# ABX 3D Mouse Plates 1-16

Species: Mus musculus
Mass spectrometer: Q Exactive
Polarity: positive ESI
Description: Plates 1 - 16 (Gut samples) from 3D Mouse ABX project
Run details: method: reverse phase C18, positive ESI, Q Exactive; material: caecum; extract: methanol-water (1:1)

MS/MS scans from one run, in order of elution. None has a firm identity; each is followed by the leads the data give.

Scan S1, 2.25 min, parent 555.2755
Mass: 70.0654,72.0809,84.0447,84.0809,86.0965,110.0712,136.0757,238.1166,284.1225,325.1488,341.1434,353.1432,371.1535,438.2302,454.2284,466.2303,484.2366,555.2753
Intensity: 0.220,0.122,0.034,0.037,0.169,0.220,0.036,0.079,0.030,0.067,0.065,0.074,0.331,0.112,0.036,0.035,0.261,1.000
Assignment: Low-mass fragments fit 136.0757 C8H10NO+, 110.0712 C5H8N3+, 86.0965 C5H12N+, 84.0809 C5H10N+, 84.0447 C4H6NO+, 72.0809 C4H10N+, 70.0654 C4H8N+. Commonly read as 110.0712 (histidine immonium), 86.0965 (leucine or isoleucine immonium), 70.0654 (proline immonium), though other structures fit.

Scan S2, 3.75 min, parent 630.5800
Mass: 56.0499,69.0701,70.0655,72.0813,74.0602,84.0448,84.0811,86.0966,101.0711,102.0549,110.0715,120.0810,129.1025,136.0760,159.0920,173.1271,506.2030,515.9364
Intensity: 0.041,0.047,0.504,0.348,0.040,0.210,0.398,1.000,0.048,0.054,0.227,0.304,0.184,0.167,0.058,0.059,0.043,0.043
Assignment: Low-mass fragments fit 159.0920 C10H11N2+, 136.0760 C8H10NO+, 129.1025 C6H13N2O+, 120.0810 C8H10N+, 110.0715 C5H8N3+, 102.0549 C4H8NO2+, 86.0966 C5H12N+, 84.0811 C5H10N+, 84.0448 C4H6NO+, 72.0813 C4H10N+, 70.0655 C4H8N+. Commonly read as 136.0760 (tyrosine immonium), 120.0810 (phenylalanine immonium), 110.0715 (histidine immonium), though other structures fit. Candidate ion formulas, none certain: C41H76NO3+, score 0.32.

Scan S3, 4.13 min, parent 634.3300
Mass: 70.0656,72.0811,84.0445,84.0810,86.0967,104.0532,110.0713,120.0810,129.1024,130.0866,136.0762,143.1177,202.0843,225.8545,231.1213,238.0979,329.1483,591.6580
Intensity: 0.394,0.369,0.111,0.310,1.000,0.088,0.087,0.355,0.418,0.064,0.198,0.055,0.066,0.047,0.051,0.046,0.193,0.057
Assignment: Low-mass fragments fit 136.0762 C8H10NO+, 130.0866 C6H12NO2+, 129.1024 C6H13N2O+, 120.0810 C8H10N+, 110.0713 C5H8N3+, 86.0967 C5H12N+, 84.0810 C5H10N+, 84.0445 C4H6NO+, 72.0811 C4H10N+, 70.0656 C4H8N+. Commonly read as 136.0762 (tyrosine immonium), 120.0810 (phenylalanine immonium), 86.0967 (leucine or isoleucine immonium), though other structures fit.

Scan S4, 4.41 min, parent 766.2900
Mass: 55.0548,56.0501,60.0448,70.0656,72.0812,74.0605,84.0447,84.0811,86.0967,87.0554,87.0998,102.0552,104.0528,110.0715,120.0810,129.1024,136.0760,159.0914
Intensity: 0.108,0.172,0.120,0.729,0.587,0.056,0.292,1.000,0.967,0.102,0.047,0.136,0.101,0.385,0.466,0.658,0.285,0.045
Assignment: Low-mass fragments fit 136.0760 C8H10NO+, 129.1024 C6H13N2O+, 120.0810 C8H10N+, 110.0715 C5H8N3+, 102.0552 C4H8NO2+, 87.0554 C3H7N2O+, 86.0967 C5H12N+, 84.0811 C5H10N+, 84.0447 C4H6NO+, 74.0605 C3H8NO+, 72.0812 C4H10N+, 70.0656 C4H8N+, 60.0448 C2H6NO+, 56.0501 C3H6N+, 55.0548 C4H7+. Commonly read as 136.0760 (tyrosine immonium), 120.0810 (phenylalanine immonium), 110.0715 (histidine immonium), though other structures fit.

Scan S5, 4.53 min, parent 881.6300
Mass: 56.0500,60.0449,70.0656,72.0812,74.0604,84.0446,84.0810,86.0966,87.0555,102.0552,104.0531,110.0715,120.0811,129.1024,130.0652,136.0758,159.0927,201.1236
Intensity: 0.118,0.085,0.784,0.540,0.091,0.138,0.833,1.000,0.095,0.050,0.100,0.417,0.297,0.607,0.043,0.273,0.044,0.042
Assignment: Low-mass fragments fit 136.0758 C8H10NO+, 129.1024 C6H13N2O+, 120.0811 C8H10N+, 110.0715 C5H8N3+, 87.0555 C3H7N2O+, 86.0966 C5H12N+, 84.0810 C5H10N+, 84.0446 C4H6NO+, 74.0604 C3H8NO+, 72.0812 C4H10N+, 70.0656 C4H8N+, 60.0449 C2H6NO+, 56.0500 C3H6N+. Commonly read as 136.0758 (tyrosine immonium), 120.0811 (phenylalanine immonium), 110.0715 (histidine immonium), though other structures fit.

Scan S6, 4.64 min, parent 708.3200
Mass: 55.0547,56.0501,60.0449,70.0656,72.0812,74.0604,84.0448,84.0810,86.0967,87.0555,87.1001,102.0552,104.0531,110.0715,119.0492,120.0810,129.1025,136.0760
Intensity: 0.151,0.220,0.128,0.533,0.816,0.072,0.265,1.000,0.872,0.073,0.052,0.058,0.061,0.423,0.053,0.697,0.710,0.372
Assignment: Low-mass fragments fit 136.0760 C8H10NO+, 129.1025 C6H13N2O+, 120.0810 C8H10N+, 110.0715 C5H8N3+, 102.0552 C4H8NO2+, 87.0555 C3H7N2O+, 86.0967 C5H12N+, 84.0810 C5H10N+, 84.0448 C4H6NO+, 74.0604 C3H8NO+, 72.0812 C4H10N+, 70.0656 C4H8N+, 60.0449 C2H6NO+, 56.0501 C3H6N+, 55.0547 C4H7+. Commonly read as 136.0760 (tyrosine immonium), 120.0810 (phenylalanine immonium), 110.0715 (histidine immonium), though other structures fit.

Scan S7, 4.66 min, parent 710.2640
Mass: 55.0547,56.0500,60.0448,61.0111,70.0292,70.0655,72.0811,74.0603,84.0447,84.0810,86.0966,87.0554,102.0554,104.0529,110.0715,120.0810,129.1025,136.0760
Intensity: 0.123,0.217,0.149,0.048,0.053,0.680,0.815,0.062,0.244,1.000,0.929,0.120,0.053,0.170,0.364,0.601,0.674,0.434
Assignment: Low-mass fragments fit 136.0760 C8H10NO+, 129.1025 C6H13N2O+, 120.0810 C8H10N+, 110.0715 C5H8N3+, 102.0554 C4H8NO2+, 87.0554 C3H7N2O+, 86.0966 C5H12N+, 84.0810 C5H10N+, 84.0447 C4H6NO+, 74.0603 C3H8NO+, 72.0811 C4H10N+, 70.0655 C4H8N+, 70.0292 C3H4NO+, 60.0448 C2H6NO+, 56.0500 C3H6N+, 55.0547 C4H7+. Commonly read as 136.0760 (tyrosine immonium), 120.0810 (phenylalanine immonium), 110.0715 (histidine immonium), though other structures fit.

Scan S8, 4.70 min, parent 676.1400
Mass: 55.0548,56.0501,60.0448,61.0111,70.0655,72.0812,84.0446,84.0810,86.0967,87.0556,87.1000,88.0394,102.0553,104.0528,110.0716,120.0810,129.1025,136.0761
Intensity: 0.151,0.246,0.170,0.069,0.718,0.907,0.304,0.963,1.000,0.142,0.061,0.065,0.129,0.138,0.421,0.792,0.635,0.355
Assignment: Low-mass fragments fit 136.0761 C8H10NO+, 129.1025 C6H13N2O+, 120.0810 C8H10N+, 110.0716 C5H8N3+, 102.0553 C4H8NO2+, 88.0394 C3H6NO2+, 87.0556 C3H7N2O+, 86.0967 C5H12N+, 84.0810 C5H10N+, 84.0446 C4H6NO+, 72.0812 C4H10N+, 70.0655 C4H8N+, 60.0448 C2H6NO+, 56.0501 C3H6N+, 55.0548 C4H7+. Commonly read as 136.0761 (tyrosine immonium), 120.0810 (phenylalanine immonium), 110.0716 (histidine immonium), though other structures fit.

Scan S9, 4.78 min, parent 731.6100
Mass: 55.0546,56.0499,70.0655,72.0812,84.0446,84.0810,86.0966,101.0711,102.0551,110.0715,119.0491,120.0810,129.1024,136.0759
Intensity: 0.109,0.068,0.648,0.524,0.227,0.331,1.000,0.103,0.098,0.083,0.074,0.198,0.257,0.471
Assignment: Low-mass fragments fit 136.0759 C8H10NO+, 129.1024 C6H13N2O+, 120.0810 C8H10N+, 110.0715 C5H8N3+, 102.0551 C4H8NO2+, 101.0711 C4H9N2O+, 86.0966 C5H12N+, 84.0810 C5H10N+, 84.0446 C4H6NO+, 72.0812 C4H10N+, 70.0655 C4H8N+, 56.0499 C3H6N+, 55.0546 C4H7+. Commonly read as 136.0759 (tyrosine immonium), 120.0810 (phenylalanine immonium), 86.0966 (leucine or isoleucine immonium), though other structures fit.

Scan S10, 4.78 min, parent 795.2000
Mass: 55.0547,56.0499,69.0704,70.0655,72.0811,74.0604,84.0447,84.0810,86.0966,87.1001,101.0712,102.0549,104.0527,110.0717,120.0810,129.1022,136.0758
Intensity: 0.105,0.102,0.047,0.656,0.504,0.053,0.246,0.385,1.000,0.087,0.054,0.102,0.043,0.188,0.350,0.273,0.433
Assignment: Low-mass fragments fit 136.0758 C8H10NO+, 129.1022 C6H13N2O+, 120.0810 C8H10N+, 102.0549 C4H8NO2+, 101.0712 C4H9N2O+, 86.0966 C5H12N+, 84.0810 C5H10N+, 84.0447 C4H6NO+, 74.0604 C3H8NO+, 72.0811 C4H10N+, 70.0655 C4H8N+, 56.0499 C3H6N+, 55.0547 C4H7+. Commonly read as 136.0758 (tyrosine immonium), 120.0810 (phenylalanine immonium), 86.0966 (leucine or isoleucine immonium), though other structures fit.

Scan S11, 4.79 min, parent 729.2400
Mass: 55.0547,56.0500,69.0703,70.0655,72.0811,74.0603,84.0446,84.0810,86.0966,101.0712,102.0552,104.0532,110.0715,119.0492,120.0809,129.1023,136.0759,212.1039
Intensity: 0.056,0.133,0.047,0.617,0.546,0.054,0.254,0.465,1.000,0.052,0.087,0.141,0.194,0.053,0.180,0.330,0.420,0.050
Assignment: Low-mass fragments fit 136.0759 C8H10NO+, 129.1023 C6H13N2O+, 120.0809 C8H10N+, 110.0715 C5H8N3+, 102.0552 C4H8NO2+, 101.0712 C4H9N2O+, 86.0966 C5H12N+, 84.0810 C5H10N+, 84.0446 C4H6NO+, 74.0603 C3H8NO+, 72.0811 C4H10N+, 70.0655 C4H8N+, 56.0500 C3H6N+, 55.0547 C4H7+. Commonly read as 136.0759 (tyrosine immonium), 120.0809 (phenylalanine immonium), 110.0715 (histidine immonium), though other structures fit.

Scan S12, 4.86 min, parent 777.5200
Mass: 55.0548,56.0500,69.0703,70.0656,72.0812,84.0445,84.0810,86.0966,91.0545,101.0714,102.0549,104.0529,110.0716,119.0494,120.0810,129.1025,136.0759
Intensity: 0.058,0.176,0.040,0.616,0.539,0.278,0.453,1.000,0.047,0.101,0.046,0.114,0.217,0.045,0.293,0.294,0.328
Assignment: Low-mass fragments fit 136.0759 C8H10NO+, 129.1025 C6H13N2O+, 120.0810 C8H10N+, 110.0716 C5H8N3+, 101.0714 C4H9N2O+, 86.0966 C5H12N+, 84.0810 C5H10N+, 84.0445 C4H6NO+, 72.0812 C4H10N+, 70.0656 C4H8N+, 56.0500 C3H6N+, 55.0548 C4H7+. Commonly read as 136.0759 (tyrosine immonium), 120.0810 (phenylalanine immonium), 110.0716 (histidine immonium), though other structures fit.

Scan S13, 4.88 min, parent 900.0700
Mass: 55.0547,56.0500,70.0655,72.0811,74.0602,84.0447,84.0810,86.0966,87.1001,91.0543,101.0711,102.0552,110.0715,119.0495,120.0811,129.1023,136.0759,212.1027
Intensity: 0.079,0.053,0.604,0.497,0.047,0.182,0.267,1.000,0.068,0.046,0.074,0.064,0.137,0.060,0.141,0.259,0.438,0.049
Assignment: Low-mass fragments fit 136.0759 C8H10NO+, 129.1023 C6H13N2O+, 120.0811 C8H10N+, 110.0715 C5H8N3+, 102.0552 C4H8NO2+, 101.0711 C4H9N2O+, 86.0966 C5H12N+, 84.0810 C5H10N+, 84.0447 C4H6NO+, 72.0811 C4H10N+, 70.0655 C4H8N+, 56.0500 C3H6N+, 55.0547 C4H7+. Commonly read as 136.0759 (tyrosine immonium), 86.0966 (leucine or isoleucine immonium), 84.0810 (lysine or pipecolate immonium), though other structures fit.

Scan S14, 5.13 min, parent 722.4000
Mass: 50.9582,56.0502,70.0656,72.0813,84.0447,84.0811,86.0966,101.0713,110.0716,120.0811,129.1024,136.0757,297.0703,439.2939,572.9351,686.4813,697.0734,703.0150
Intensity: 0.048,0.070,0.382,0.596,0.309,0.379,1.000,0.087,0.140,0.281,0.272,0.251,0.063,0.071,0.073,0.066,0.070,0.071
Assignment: Low-mass fragments fit 136.0757 C8H10NO+, 129.1024 C6H13N2O+, 120.0811 C8H10N+, 110.0716 C5H8N3+, 101.0713 C4H9N2O+, 86.0966 C5H12N+, 84.0811 C5H10N+, 84.0447 C4H6NO+, 72.0813 C4H10N+, 70.0656 C4H8N+, 56.0502 C3H6N+. Commonly read as 136.0757 (tyrosine immonium), 120.0811 (phenylalanine immonium), 86.0966 (leucine or isoleucine immonium), though other structures fit.

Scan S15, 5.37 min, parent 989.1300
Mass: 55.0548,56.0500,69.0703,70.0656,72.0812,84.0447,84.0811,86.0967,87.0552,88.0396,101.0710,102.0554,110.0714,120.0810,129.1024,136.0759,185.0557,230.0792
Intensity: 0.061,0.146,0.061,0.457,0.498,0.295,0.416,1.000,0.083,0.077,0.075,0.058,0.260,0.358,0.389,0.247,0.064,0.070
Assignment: Low-mass fragments fit 136.0759 C8H10NO+, 129.1024 C6H13N2O+, 120.0810 C8H10N+, 110.0714 C5H8N3+, 102.0554 C4H8NO2+, 101.0710 C4H9N2O+, 88.0396 C3H6NO2+, 87.0552 C3H7N2O+, 86.0967 C5H12N+, 84.0811 C5H10N+, 84.0447 C4H6NO+, 72.0812 C4H10N+, 70.0656 C4H8N+, 69.0703 C5H9+, 56.0500 C3H6N+, 55.0548 C4H7+. Commonly read as 136.0759 (tyrosine immonium), 120.0810 (phenylalanine immonium), 110.0714 (histidine immonium), though other structures fit.

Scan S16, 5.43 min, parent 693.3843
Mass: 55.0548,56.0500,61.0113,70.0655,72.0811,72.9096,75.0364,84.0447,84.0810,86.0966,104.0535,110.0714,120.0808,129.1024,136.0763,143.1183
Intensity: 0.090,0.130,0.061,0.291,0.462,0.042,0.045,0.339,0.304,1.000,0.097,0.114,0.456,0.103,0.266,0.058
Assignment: Low-mass fragments fit 143.1183 C7H15N2O+, 136.0763 C8H10NO+, 129.1024 C6H13N2O+, 120.0808 C8H10N+, 110.0714 C5H8N3+, 86.0966 C5H12N+, 84.0810 C5H10N+, 84.0447 C4H6NO+, 72.0811 C4H10N+, 70.0655 C4H8N+, 56.0500 C3H6N+, 55.0548 C4H7+. Commonly read as 136.0763 (tyrosine immonium), 120.0808 (phenylalanine immonium), 86.0966 (leucine or isoleucine immonium), though other structures fit.

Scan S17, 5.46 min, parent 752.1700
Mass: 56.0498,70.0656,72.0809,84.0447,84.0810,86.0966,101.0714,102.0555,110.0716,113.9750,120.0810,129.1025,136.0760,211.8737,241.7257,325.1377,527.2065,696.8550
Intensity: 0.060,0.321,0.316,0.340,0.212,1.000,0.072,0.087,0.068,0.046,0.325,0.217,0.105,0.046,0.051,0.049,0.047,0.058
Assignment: Low-mass fragments fit 136.0760 C8H10NO+, 129.1025 C6H13N2O+, 120.0810 C8H10N+, 110.0716 C5H8N3+, 102.0555 C4H8NO2+, 101.0714 C4H9N2O+, 86.0966 C5H12N+, 84.0810 C5H10N+, 84.0447 C4H6NO+, 72.0809 C4H10N+, 70.0656 C4H8N+, 56.0498 C3H6N+. Commonly read as 120.0810 (phenylalanine immonium), 86.0966 (leucine or isoleucine immonium), 84.0810 (lysine or pipecolate immonium), though other structures fit.

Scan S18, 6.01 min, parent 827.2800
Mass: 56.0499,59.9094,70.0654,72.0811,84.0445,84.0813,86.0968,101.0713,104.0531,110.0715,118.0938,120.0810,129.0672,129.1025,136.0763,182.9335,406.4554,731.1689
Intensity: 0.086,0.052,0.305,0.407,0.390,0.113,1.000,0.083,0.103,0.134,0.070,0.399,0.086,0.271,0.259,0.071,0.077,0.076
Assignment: Low-mass fragments fit 136.0763 C8H10NO+, 129.1025 C6H13N2O+, 120.0810 C8H10N+, 110.0715 C5H8N3+, 101.0713 C4H9N2O+, 86.0968 C5H12N+, 84.0813 C5H10N+, 84.0445 C4H6NO+, 72.0811 C4H10N+, 70.0654 C4H8N+, 56.0499 C3H6N+. Commonly read as 136.0763 (tyrosine immonium), 120.0810 (phenylalanine immonium), 86.0968 (leucine or isoleucine immonium), though other structures fit.
